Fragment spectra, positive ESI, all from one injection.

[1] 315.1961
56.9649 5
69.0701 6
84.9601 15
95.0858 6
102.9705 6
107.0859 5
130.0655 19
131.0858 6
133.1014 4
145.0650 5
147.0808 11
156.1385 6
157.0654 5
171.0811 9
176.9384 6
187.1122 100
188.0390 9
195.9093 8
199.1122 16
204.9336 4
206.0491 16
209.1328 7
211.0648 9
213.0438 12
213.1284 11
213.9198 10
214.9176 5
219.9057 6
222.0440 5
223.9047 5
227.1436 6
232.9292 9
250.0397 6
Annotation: [M+H]+ of C20H26O3; a weak lead is CC(C)c1ccc2c(c1)C(=O)CC1C(C)(C(=O)O)CCCC21C or something close to it. Likely class: Prenol lipids. Estimated probability 0.64. Collision energy 40.
Ranked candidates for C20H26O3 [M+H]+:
0.43 CC(C)c1ccc2c(c1)C(=O)CC1C(C)(C(=O)O)CCCC21C
0.03 CCc1c(C)ccc2c1C(=O)CC1C(C)(C(=O)O)CCCC21C
0.54 not listed

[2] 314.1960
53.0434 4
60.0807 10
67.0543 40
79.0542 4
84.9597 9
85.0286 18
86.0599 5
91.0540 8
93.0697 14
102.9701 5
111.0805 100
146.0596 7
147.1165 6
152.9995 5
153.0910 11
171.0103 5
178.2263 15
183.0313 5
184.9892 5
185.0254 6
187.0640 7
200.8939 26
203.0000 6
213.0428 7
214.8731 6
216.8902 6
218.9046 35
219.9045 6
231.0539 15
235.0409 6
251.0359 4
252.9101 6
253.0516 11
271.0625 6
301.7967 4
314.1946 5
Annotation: C16H28NO5+; most likely C16H27NO5 as [M+H]+. No structure assigned. Estimated probability 0.71. Collision energy 40.

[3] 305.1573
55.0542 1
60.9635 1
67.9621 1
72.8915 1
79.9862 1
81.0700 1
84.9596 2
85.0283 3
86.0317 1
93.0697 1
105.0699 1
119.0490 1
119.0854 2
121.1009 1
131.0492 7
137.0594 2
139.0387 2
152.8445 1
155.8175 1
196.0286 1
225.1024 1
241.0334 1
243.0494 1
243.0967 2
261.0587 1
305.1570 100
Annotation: Tentatively Hexaethylene glycol, OCCOCCOCCOCCOCCOCCO (C12H26O7, [M+Na]+). This ion alone may not settle the call. Estimated probability 0.52. Collision energy 40.

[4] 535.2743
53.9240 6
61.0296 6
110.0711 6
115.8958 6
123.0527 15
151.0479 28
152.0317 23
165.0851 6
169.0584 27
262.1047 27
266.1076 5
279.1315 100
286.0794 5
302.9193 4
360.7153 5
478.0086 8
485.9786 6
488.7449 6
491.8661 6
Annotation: The ion is C24H40N4NaO8+. This scan alone may not settle the call. Estimated probability 0.95. Collision energy 50.

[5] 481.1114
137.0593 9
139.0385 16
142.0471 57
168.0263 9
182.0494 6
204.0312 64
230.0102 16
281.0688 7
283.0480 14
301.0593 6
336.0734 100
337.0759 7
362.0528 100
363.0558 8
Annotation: [M+Na]+ of C16H22N6O8S; a weak lead is CSc1nc(NC(=O)NC(C(=O)O)C(C)O)c2ncn(C3OC(CO)C(O)C3O)c2n1 or something close to it. Likely class: Purine nucleosides. Estimated probability 0.51. Collision energy 30.
Ranked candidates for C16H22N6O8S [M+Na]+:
0.40 CSc1nc(NC(=O)NC(C(=O)O)C(C)O)c2ncn(C3OC(CO)C(O)C3O)c2n1
0.60 not listed

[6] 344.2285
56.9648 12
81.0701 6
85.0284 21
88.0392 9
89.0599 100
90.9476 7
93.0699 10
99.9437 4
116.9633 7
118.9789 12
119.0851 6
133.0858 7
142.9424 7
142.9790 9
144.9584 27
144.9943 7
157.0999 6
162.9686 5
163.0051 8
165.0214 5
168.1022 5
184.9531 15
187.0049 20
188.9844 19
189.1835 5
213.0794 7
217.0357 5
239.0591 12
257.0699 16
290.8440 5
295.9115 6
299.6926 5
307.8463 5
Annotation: Tentatively heptaethylene glycol, OCCOCCOCCOCCOCCOCCOCCO (C14H30O8, [M+NH4]+). Some main peaks are unassigned, so the spectrum may be mixed. Collision energy 50.

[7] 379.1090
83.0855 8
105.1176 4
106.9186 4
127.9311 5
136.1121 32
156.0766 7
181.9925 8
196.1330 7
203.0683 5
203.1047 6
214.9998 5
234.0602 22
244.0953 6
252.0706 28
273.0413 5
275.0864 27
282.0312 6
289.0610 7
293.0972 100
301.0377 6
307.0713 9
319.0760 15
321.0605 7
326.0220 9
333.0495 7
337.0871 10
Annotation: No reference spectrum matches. No formula scored well. Small ions: 156.0766 C6H10N3O2+, 136.1121 C9H14N+, 83.0855 C6H11+. Collision energy 30.

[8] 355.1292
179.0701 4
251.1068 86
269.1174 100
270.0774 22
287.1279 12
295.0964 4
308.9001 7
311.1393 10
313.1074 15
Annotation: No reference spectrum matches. Tentative formulas, best first: C19H19N2O5+ 0.73. If right, neutral C19H18N2O5, [M+H]+. Losses from the precursor: CO2 to 311.1393. Collision energy 20.

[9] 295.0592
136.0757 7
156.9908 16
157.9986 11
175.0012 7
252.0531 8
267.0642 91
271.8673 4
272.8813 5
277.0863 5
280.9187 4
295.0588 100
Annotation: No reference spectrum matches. No formula scored well. Losses from the precursor: CO to 267.0642. Small ions: 136.0757 C8H10NO+. Collision energy 15.

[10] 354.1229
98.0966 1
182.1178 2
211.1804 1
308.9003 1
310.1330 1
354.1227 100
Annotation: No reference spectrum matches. Tentative formulas, best first: C13H24NO8S+ 0.12. Losses from the precursor: CO2 to 310.1330. Small ions: 98.0966 C6H12N+. Collision energy 25.

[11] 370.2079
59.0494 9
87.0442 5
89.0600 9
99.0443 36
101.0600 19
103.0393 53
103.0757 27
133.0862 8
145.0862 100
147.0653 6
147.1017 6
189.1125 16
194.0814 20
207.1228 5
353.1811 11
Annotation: C15H32NO9+; most likely C15H28O9 as [M+NH4]+. No structure assigned. This scan alone may not settle the call. Estimated probability 0.81. Collision energy 25.
Ranked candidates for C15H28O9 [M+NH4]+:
0.24 CCOC(=O)CCOCCOCCOCCOCCOCC(=O)O
0.03 O=C(O)COCCOCCOCCOCCOCC1COCCO1 (in silico)
0.73 not listed

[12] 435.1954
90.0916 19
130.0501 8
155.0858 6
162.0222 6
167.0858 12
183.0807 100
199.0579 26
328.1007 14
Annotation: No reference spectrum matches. Tentative formulas, best first: C22H31N2O5S+ 0.40. Small ions: 155.0858 C12H11+, 130.0501 C5H8NO3+, 90.0916 C4H12NO+. Collision energy 25.

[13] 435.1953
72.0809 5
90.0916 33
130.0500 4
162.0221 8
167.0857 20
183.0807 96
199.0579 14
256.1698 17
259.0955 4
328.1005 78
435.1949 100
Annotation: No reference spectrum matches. Tentative formulas, best first: C22H31N2O5S+ 0.26. Small ions: 90.0916 C4H12NO+, 72.0809 C4H10N+. Collision energy 15.

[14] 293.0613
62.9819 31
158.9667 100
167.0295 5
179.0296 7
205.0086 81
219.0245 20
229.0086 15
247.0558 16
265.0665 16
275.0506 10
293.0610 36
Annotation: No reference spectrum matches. No formula scored well. Losses from the precursor: CO to 265.0665, CH2O2 to 247.0558. Collision energy 25.

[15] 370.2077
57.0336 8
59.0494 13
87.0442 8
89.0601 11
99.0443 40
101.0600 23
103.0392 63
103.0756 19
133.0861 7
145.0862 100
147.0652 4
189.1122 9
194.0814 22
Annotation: The ion is C15H32NO9+. This scan alone may not settle the call. Estimated probability 0.95. Collision energy 30.

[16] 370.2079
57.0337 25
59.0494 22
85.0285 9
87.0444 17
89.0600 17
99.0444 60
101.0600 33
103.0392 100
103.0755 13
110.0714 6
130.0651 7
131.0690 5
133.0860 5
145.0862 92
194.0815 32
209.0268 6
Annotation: The ion is C15H32NO9+. This scan alone may not settle the call. Estimated probability 0.95. Collision energy 40.

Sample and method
Organism listed for the study: Homo sapiens
Project: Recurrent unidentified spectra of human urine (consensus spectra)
